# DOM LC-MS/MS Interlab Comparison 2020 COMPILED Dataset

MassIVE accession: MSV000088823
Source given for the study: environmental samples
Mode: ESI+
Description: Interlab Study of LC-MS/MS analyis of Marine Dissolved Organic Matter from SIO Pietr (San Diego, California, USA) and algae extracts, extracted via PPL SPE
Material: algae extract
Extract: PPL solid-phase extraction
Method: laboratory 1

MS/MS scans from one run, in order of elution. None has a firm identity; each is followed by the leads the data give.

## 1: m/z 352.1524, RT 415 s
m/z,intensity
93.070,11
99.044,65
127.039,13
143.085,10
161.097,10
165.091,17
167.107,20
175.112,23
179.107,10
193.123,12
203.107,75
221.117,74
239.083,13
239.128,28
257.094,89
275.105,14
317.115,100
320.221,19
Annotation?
Precursor loses H2O + NH3 to 317.115. Tentative composition C15H27ClNO6+. (p = 0.82)

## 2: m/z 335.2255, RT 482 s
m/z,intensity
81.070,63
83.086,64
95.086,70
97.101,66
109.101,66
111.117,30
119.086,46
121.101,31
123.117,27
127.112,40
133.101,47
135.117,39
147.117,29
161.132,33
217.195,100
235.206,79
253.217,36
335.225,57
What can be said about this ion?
Low-mass fragments fit 133.101 C10H13+, 127.112 C8H15O+, 119.086 C9H11+, 109.101 C8H13+, 97.101 C7H13+, 95.086 C7H11+, 83.086 C6H11+, 81.070 C6H9+. Tentative formulas, best first: C17H35O4S+ (96% of fragment height). If right, neutral C17H34O4S, [M+H]+.

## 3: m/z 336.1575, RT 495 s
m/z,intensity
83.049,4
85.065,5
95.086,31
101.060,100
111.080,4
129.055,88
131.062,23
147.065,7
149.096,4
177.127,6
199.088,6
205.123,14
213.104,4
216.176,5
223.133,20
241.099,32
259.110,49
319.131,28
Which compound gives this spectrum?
Precursor loses NH3 to 319.131. Ion C15H27ClNO5+, likely [M+NH4]+ of C15H23ClO5; structure open. (p = 0.79)

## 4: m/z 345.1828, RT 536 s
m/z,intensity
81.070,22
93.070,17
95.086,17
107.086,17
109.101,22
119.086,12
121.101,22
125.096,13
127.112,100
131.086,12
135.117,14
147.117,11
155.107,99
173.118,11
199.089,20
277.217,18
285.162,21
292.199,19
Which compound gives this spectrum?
Precursor loses C2H4O2 to 285.162. Tentative composition C19H30KO3+. Another ion of the same compound would help confirm this. (p = 0.86)

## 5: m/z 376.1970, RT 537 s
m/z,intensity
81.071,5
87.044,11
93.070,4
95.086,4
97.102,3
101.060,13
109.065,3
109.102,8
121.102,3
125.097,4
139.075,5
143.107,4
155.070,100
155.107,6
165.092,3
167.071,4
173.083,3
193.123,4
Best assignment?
Low-mass fragments fit 155.107 C9H15O2+, 155.070 C8H11O3+, 109.102 C8H13+, 101.060 C5H9O2+, 87.044 C4H7O2+. Tentative formulas, best first: C17H30NO8+ (88% of fragment height). If right, neutral C17H26O8, [M+NH4]+.

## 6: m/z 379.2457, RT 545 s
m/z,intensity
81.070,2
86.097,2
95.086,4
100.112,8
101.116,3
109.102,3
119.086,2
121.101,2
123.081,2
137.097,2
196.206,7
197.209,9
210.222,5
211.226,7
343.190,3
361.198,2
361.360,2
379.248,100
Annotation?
Low-mass fragments fit 137.097 C9H13O+, 123.081 C8H11O+, 119.086 C9H11+, 109.102 C8H13+, 100.112 C6H14N+, 95.086 C7H11+, 86.097 C5H12N+, 81.070 C6H9+.

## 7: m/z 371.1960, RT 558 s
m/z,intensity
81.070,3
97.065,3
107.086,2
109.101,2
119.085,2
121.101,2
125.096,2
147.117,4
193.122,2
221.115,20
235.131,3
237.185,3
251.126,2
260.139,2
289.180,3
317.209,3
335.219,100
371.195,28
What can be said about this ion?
Precursor loses HCl to 335.219. Ion C18H33ClNaO4+, likely [M+Na]+ of C18H33ClO4; structure open. (p = 0.84).
Structure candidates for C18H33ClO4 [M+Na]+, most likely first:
- CCCCCC(O)C(Cl)C=CC(O)CCCCCCCC(=O)O (in silico): 0.05
- CCCCCC(O)C=CC(Cl)C(O)CCCCCCCC(=O)O (in silico): 0.03
- CCCCCC(Cl)C(O)C=CC(O)CCCCCCCC(=O)O (in silico): 0.03
- something else: 0.89

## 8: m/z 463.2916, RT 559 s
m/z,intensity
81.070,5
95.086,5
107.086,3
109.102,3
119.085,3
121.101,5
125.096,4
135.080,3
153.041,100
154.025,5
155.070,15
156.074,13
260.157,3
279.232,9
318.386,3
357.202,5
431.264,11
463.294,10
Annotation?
Low-mass fragments fit 155.070 C8H11O3+, 95.086 C7H11+. Tentative formulas, best first: C24H39N4O5+ (73% of fragment height).

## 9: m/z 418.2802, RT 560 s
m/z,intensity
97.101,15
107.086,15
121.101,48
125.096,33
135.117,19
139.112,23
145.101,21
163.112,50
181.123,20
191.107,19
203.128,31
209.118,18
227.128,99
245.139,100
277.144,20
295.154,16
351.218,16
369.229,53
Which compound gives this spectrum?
Ion C21H40NO7+, likely [M+NH4]+ of C21H36O7; structure open. (p = 0.89)

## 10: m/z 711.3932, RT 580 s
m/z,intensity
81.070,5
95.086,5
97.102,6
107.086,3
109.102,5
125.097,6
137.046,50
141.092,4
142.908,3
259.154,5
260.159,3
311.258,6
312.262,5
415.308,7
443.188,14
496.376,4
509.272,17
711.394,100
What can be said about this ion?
Low-mass fragments fit 137.046 C5H5N4O+, 125.097 C8H13O+, 109.102 C8H13+, 107.086 C8H11+, 97.102 C7H13+, 95.086 C7H11+, 81.070 C6H9+. Tentative formulas, best first: C33H55N6O11+ (85% of fragment height).

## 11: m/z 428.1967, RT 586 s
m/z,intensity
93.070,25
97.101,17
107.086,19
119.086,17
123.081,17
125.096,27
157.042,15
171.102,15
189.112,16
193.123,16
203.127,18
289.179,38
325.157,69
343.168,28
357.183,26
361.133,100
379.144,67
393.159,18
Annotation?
Low-mass fragments fit 171.102 C9H15O3+, 125.096 C8H13O+, 123.081 C8H11O+, 119.086 C9H11+, 107.086 C8H11+, 97.101 C7H13+, 93.070 C7H9+.

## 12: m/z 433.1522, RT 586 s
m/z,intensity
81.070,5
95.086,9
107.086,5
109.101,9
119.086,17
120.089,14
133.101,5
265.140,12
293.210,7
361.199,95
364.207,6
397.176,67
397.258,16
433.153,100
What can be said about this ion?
Precursor loses HCl to 397.176. Low-mass fragments fit 133.101 C10H13+, 119.086 C9H11+, 109.101 C8H13+, 107.086 C8H11+, 95.086 C7H11+, 81.070 C6H9+.

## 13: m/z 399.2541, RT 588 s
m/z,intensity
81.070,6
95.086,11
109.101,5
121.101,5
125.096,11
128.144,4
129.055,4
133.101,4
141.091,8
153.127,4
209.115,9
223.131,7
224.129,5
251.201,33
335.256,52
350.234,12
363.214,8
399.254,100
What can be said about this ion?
Low-mass fragments fit 141.091 C8H13O2+, 133.101 C10H13+, 129.055 C6H9O3+, 128.144 C8H18N+, 125.096 C8H13O+, 109.101 C8H13+, 95.086 C7H11+, 81.070 C6H9+.

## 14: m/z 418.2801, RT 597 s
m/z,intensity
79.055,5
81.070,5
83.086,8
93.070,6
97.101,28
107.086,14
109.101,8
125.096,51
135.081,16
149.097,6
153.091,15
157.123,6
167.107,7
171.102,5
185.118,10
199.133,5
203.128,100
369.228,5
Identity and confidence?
Ion C21H40NO7+, likely [M+NH4]+ of C21H36O7; structure open. Class: Carboxylic acids and derivatives. (p = 0.89)

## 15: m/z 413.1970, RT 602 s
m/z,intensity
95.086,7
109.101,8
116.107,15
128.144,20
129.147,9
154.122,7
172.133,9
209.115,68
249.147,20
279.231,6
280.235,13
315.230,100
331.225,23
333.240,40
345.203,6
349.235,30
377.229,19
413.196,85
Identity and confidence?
Precursor loses SO3 to 333.240. Tentative composition C19H34NaO6S+. (p = 0.72)

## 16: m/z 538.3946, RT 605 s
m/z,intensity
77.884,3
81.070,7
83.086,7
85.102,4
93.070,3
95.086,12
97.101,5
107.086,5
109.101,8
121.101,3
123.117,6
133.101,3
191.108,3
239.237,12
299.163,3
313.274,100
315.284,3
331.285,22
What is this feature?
Low-mass fragments fit 123.117 C9H15+, 109.101 C8H13+, 107.086 C8H11+, 97.101 C7H13+, 95.086 C7H11+, 83.086 C6H11+, 81.070 C6H9+. Tentative formulas, best first: C27H56NO9+ (87% of fragment height). If right, neutral C27H52O9, [M+NH4]+.

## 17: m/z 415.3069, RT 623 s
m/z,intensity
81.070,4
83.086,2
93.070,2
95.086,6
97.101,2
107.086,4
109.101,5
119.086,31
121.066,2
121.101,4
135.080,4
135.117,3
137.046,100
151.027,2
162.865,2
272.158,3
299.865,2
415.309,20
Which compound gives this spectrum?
Low-mass fragments fit 137.046 C5H5N4O+, 119.086 C9H11+, 95.086 C7H11+. Tentative formulas, best first: C24H39N4O2+ (79% of fragment height). If right, neutral C24H38N4O2, [M+H]+.

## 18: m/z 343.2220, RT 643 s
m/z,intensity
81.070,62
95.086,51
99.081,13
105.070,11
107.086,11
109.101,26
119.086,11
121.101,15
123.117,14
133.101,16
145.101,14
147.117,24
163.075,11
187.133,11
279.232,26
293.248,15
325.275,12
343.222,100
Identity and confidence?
Low-mass fragments fit 147.117 C11H15+, 145.101 C11H13+, 133.101 C10H13+, 123.117 C9H15+, 109.101 C8H13+, 99.081 C6H11O+, 95.086 C7H11+, 81.070 C6H9+.

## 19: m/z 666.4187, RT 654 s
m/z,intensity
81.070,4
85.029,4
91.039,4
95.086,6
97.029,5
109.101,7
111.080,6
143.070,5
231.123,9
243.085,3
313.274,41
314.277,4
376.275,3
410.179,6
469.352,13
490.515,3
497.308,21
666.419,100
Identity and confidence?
Low-mass fragments fit 143.070 C7H11O3+, 111.080 C7H11O+, 109.101 C8H13+, 97.029 C5H5O2+, 95.086 C7H11+, 91.039 C3H7O3+, 85.029 C4H5O2+, 81.070 C6H9+.

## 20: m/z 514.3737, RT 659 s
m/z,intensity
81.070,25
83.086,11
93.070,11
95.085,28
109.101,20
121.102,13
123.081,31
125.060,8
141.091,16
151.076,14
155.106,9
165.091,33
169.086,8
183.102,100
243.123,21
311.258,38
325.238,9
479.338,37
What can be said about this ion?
Precursor loses H2O + NH3 to 479.338. Tentative composition C28H52NO7+.
